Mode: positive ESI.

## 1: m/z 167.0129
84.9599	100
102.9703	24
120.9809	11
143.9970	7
Likely inorganic or metal-containing ion. Observed at 2.1 min.

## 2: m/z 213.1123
93.0700	37	C7H9+ (C4H8O4 lost)
95.0493	14	C6H7O+ (C5H10O3 lost)
97.0650	12	C6H9O+ (C5H8O3 lost)
107.0856	19	C8H11+ (C3H6O4 lost)
109.0649	50	C7H9O+ (C4H8O3 lost)
111.0806	54	C7H11O+ (C4H6O3 lost)
125.0963	12	C8H13O+ (C3H4O3 lost)
127.0755	34	C7H11O2+ (C4H6O2 lost)
135.0806	25	C9H11O+ (C2H6O3 lost)
153.0912	20	C9H13O2+ (C2H4O2 lost)
155.0705	100	C8H11O3+ (C3H6O lost)
163.0756	45	C10H11O2+ (CH6O2 lost)
171.1018	12	C9H15O3+ (C2H2O lost)
195.1019	9	C11H15O3+ (H2O lost)
Ion C11H17O4+, likely [M+H]+ of C11H16O4; structure open. Observed at 2.1 min.

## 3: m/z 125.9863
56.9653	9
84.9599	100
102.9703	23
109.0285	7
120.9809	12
Probably not a sample metabolite as such: calcium adduct ion, CaC3H4NO2+. Observed at 2.1 min.

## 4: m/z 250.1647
70.0656	10
81.0702	12	C6H9+ (C5H15NO5 lost)
86.0967	15
95.0493	12	C6H7O+ (C5H17NO4 lost)
95.0856	100	C7H11+ (C4H13NO5 lost)
97.0649	14	C6H9O+ (C5H15NO4 lost)
101.0598	12	C5H9O2+ (C6H15NO3 lost)
102.0916	10
103.0391	14	C4H7O3+ (C7H17NO2 lost)
119.0704	11	C5H11O3+ (C6H13NO2 lost)
137.0963	24	C9H13O+ (C2H11NO4 lost)
141.0911	12	C8H13O2+ (C3H11NO3 lost)
159.1019	39	C8H15O3+ (C3H9NO2 lost)
215.1279	56	C11H19O4+ (H2O + NH3 lost)
Tentatively the lipid MG 8:1;O (C11H20O5, [M+NH4]+). Observed at 2.0 min.

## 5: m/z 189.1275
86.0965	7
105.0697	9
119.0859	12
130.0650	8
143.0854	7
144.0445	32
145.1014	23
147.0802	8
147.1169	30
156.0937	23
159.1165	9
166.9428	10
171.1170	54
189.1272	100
Neutral losses: H2O to 171.1170, CH2O to 159.1165, C2H2O to 147.1169, C3H6 to 147.0802. Low-mass fragments fit 171.1170 C13H15+, 159.1165 C12H15+, 147.1169 C11H15+, 145.1014 C11H13+, 143.0854 C11H11+, 130.0650 C9H8N+, 119.0859 C9H11+, 105.0697 C8H9+. Possible markers: 130.0650 (indole methylene). Observed at 2.0 min.

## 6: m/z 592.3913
70.0655	41
72.0812	14
86.0966	42
87.0441	39	C4H7O2+
89.0598	100	C4H9O2+
103.0390	42	C4H7O3+
120.0809	24
131.0705	6	C6H11O3+
133.0859	54	C6H13O3+
136.0754	7
147.0653	5	C6H11O4+
177.1121	17	C8H17O4+
279.1339	6
525.6182	5
Best ion formula, uncertain: C26H58NO13+. Class: Organooxygen compounds. Observed at 2.1 min.

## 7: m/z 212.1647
86.0966	19
93.0700	42	C7H9+ (C5H13NO2 lost)
95.0493	17	C6H7O+ (C6H15NO lost)
97.0650	40	C6H9O+ (C6H13NO lost)
107.0858	22	C8H11+ (C4H11NO2 lost)
109.0649	53	C7H9O+ (C5H13NO lost)
111.0806	61	C7H11O+ (C5H11NO lost)
127.0755	40	C7H11O2+ (C5H11N lost)
135.0806	33	C9H11O+ (C3H11NO lost)
151.1120	19	C10H15O+ (C2H7NO lost)
153.0913	24	C9H13O2+ (C3H9N lost)
155.0705	100
163.0757	46
195.1383	16	C12H19O2+ (NH3 lost)
Best ion formula, uncertain: C12H22NO2+. Observed at 2.1 min.

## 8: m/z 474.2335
81.0701	15	C6H9+
84.0809	13	C5H10N+
86.0966	11	C5H12N+
99.0442	11	C5H7O2+
102.0915	14	C5H12NO+
115.0391	10	C5H7O3+
123.1170	49	C9H15+
159.0655	26	C7H11O4+
176.0918	5	C7H14NO4+
203.0553	19	C8H11O6+
216.1235	100	C10H18NO4+
242.1384	4	C12H20NO4+
260.1129	74	C11H18NO6+
474.2339	39	C22H36NO10+ precursor
Best ion formula, uncertain: C22H36NO10+. Observed at 2.0 min.

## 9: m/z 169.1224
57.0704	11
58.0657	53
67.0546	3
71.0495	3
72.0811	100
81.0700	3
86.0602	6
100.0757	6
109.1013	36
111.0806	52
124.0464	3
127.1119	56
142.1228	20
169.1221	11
The ion is C10H17O2+. A better scan would help confirm this. Some main peaks are unassigned, so the spectrum may be mixed. Observed at 2.1 min.

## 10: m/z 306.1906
70.0657	13	C4H8N+
72.0811	26	C4H10N+
86.0966	100	C5H12N+
87.0999	8
97.0654	10	C6H9O+
99.0443	5	C5H7O2+
109.0654	5	C7H9O+ (C7H19NO5 lost)
109.1017	11	C8H13+ (C6H15NO6 lost)
123.0811	8	C8H11O+ (C6H17NO5 lost)
128.0710	13	C6H10NO2+ (C8H18O4 lost)
130.0656	11	C9H8N+ (C5H20O6 lost)
132.1021	38	C6H14NO2+ (C8H14O4 lost)
137.0965	12	C9H13O+ (C5H15NO5 lost)
152.0570	25
Best ion formula, uncertain: C14H28NO6+. This ion alone may not settle the call. Observed at 2.0 min.

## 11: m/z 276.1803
86.0968	27
93.0698	14	C7H9+ (C6H17NO5 lost)
97.0650	22	C6H9O+ (C7H17NO4 lost)
99.0443	16	C5H7O2+ (C8H19NO3 lost)
109.0653	21	C7H9O+ (C6H17NO4 lost)
109.1014	16	C8H13+ (C5H13NO5 lost)
111.0808	16	C7H11O+ (C6H15NO4 lost)
155.0706	57
195.1382	23	C12H19O2+ (CH7NO3 lost)
212.1648	100	C12H22NO2+ (CH2O2 + H2O lost)
213.1125	32	C11H17O4+ (C2H9NO lost)
213.1686	34
230.8823	20
276.1779	29	C13H26NO5+ precursor
Best ion formula, uncertain: C13H26NO5+. Observed at 2.1 min.

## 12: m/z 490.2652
70.0655	42	C4H8N+
81.0701	13	C6H9+
86.0965	27	C5H12N+
87.0442	13	C4H7O2+
89.0598	100	C4H9O2+
123.1169	31	C9H15+
133.0861	63	C6H13O3+
177.1124	16	C8H17O4+
216.1236	26	C10H18NO4+
244.1182	16	C11H18NO5+
258.1335	41	C12H20NO5+
263.1393	17
276.1439	47	C12H22NO6+
490.2656	32	C23H40NO10+ precursor
Best ion formula, uncertain: C23H40NO10+. Observed at 2.1 min.

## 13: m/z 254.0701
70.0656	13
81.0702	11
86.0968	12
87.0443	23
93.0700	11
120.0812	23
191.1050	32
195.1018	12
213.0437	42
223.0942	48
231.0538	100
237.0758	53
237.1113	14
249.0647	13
Low-mass fragments fit 120.0812 C8H10N+, 93.0700 C7H9+, 87.0443 C4H7O2+, 86.0968 C5H12N+, 81.0702 C6H9+, 70.0656 C4H8N+. Possible markers: 120.0812 (phenylalanine immonium). Observed at 2.0 min.

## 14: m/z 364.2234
70.0656	7	C4H8N+
72.0811	62	C4H10N+
86.0966	9	C5H12N+
102.0915	4	C5H12NO+
120.0809	100	C8H10N+
171.1494	18	C9H19N2O+ (C10H11NO3 lost)
186.1136	4	C9H16NO3+ (C10H14N2O lost)
199.1446	8	C10H19N2O2+ (C9H11NO2 lost)
217.1552	5	C10H21N2O3+ (C9H9NO lost)
219.1495	59	C13H19N2O+ (C6H11NO3 lost)
220.1536	4
247.1445	17	C14H19N2O2+ (C5H11NO2 lost)
364.2184	5
[M+H]+ of C19H29N3O4; a weak lead is Val-Phe-Val, CC(C)C(N)C(=O)NC(Cc1ccccc1)C(=O)NC(C(=O)O)C(C)C or something close to it. Class: Polypeptides. Observed at 2.1 min.
Structure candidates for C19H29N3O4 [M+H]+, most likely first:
- 0.30 Phe-Val-Val, CC(C)C(NC(=O)C(NC(=O)C(N)Cc1ccccc1)C(C)C)C(=O)O
- 0.05 Val-Phe-Val, CC(C)C(N)C(=O)NC(Cc1ccccc1)C(=O)NC(C(=O)O)C(C)C
- 0.65 other

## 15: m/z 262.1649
69.0704	25	C5H9+ (C7H15NO5 lost)
70.0655	77
81.0700	55	C6H9+ (C6H15NO5 lost)
86.0965	71
97.0647	31	C6H9O+ (C6H15NO4 lost)
113.0963	27	C7H13O+ (C5H11NO4 lost)
120.0810	27
121.1014	57	C9H13+ (C3H11NO5 lost)
144.1018	54
155.1066	100	C9H15O2+ (C3H9NO3 lost)
204.1387	53
209.1173	26	C12H17O3+ (2 H2O + NH3 lost)
227.1273	26	C12H19O4+ (H2O + NH3 lost)
244.1699	50
The ion is C12H24NO5+. A better scan would help confirm this. Observed at 2.1 min.

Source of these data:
Source given for the study: environmental samples
Mass spectrometer: Q Exactive
Preparation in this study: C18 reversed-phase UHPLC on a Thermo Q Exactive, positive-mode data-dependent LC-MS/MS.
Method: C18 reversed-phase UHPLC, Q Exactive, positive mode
Data set: EMP 500 Metabolomics
Repository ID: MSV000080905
